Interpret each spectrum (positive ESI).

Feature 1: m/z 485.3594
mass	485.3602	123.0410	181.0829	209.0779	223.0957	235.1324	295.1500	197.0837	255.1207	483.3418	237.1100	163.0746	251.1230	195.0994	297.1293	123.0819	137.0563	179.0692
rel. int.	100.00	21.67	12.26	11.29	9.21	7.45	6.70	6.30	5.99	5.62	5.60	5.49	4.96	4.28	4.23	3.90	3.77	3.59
assignment	C29H50NaO4+ precursor	-	-	-	-	-	-	-	-	-	-	C10H11O2+	-	-	-	-	-	-
Assignment: Best ion formula, uncertain: C29H50NaO4+. This ion alone may not settle the call. (p = 0.86). tR 9.3 min.

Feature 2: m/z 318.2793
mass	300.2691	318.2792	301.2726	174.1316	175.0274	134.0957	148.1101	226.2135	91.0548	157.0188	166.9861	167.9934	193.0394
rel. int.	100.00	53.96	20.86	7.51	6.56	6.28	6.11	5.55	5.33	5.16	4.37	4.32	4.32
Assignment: Neutral losses: H2O to 300.2691. Formula candidates: C21H36NO+ (39% of fragment height). Top candidate: [M+H]+ of C21H35NO. Assuming C21H36NO+: assigned ions: 300.2691 C21H34N+, 134.0957 C9H12N+, 91.0548 C7H7+. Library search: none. tR 5.5 min.

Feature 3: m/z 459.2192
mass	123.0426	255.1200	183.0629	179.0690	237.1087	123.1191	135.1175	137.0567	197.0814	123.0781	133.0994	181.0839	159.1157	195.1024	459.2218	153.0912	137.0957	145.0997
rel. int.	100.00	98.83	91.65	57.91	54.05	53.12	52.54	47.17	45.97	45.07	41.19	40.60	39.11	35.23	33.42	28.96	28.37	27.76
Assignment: By mass alone: 135.1175 C10H15+. Formula: undetermined. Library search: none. tR 7.1 min.

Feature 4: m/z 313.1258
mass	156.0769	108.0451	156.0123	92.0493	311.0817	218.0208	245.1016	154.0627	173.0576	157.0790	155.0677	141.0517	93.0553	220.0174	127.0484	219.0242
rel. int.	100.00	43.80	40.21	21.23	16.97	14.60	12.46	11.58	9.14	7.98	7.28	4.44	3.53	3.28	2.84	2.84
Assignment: By mass alone: 156.0769 C6H10N3O2+, 108.0451 C6H6NO+, 92.0493 C6H6N+. Formula: undetermined. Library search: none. tR 3.8 min.

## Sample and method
Organism or sample type: Ceratotherium simum simum
Instrument: maXis
Preparation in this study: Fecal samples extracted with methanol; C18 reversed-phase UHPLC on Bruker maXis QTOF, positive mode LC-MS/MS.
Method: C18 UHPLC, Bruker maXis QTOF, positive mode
Material: feces
Extract: methanol
Dataset: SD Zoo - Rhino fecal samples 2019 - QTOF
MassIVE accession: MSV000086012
